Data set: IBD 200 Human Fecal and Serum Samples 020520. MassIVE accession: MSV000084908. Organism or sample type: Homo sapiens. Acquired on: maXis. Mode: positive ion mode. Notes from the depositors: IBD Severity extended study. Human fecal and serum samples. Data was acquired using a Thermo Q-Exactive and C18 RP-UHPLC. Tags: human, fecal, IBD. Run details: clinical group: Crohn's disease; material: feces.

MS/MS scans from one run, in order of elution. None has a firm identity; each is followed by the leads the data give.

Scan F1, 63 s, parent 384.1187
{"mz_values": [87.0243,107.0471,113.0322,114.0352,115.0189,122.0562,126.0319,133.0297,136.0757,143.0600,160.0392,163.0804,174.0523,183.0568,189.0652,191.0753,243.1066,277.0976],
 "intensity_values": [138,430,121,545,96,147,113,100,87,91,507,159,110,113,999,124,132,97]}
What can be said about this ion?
[M+H]+ of C16H21N3O6S; a weak lead is amoxicilloic acid, CC1(C)SC(C(NC(=O)C(N)c2ccc(O)cc2)C(=O)O)NC1C(=O)O or something close to it. Confidence 0.56.
Structure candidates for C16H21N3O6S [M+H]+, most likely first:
amoxicilloic acid, CC1(C)SC(C(NC(=O)C(N)c2ccc(O)cc2)C(=O)O)NC1C(=O)O: 56%
other: 44%
Fragment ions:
243.1066: C12H19O3S+
191.0753: C8H15O3S+
189.0652: C10H9N2O2+
163.0804: C7H15O2S+
160.0392: C9H6NO2+
143.0600: C9H7N2+
136.0757: C8H10NO+
133.0297: C8H5O2+

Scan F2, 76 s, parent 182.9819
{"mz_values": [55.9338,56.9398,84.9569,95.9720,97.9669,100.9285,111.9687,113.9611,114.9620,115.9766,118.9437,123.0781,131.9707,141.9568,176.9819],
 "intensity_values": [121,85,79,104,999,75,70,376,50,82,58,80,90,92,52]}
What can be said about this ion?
Likely inorganic or metal-containing ion. Confidence 0.80.

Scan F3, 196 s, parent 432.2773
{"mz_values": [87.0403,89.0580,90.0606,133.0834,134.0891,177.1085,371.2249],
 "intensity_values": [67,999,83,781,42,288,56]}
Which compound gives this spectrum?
Likely Nonaethylene glycol, OCCOCCOCCOCCOCCOCCOCCOCCOCCO (C18H38O10, [M+NH4]+). Much of the strong signal is not assigned to this ion.

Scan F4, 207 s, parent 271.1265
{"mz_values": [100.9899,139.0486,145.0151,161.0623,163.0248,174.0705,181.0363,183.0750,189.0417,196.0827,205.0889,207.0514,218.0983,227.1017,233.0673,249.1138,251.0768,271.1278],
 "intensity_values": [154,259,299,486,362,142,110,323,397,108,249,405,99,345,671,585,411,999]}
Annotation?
Reads as calcium adduct ion (CaC9H24N2O3Na+). Confidence 0.55.

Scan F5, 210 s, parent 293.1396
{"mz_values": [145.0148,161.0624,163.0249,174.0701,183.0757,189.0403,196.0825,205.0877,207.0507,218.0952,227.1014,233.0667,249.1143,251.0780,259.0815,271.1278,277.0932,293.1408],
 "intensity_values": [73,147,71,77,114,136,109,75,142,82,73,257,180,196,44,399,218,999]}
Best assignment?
Reads as calcium adduct ion (CaC15H25O3+). Confidence 0.55.

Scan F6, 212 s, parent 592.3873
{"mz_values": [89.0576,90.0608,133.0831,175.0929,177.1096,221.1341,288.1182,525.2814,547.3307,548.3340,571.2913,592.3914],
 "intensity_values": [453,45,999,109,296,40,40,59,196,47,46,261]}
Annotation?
Likely formula C26H54O13 ([M+NH4]+, ion C26H58NO13+). Much of the strong signal is not assigned to this ion.

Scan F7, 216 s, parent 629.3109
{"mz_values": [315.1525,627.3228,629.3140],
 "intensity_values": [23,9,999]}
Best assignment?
Likely HO-PEG13-OH, OCCOCCOCCOCCOCCOCCOCCOCCOCCOCCOCCOCCOCCO (C26H54O14, [M+K]+). This ion alone may not settle the call. Confidence 0.75.
Fragment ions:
629.3140: C26H54KO14+ (precursor)
315.1525: C21H24K+

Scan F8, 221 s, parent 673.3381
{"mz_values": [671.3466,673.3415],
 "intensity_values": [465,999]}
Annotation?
Best ion formula, uncertain: C28H58KO15+. This ion alone may not settle the call.
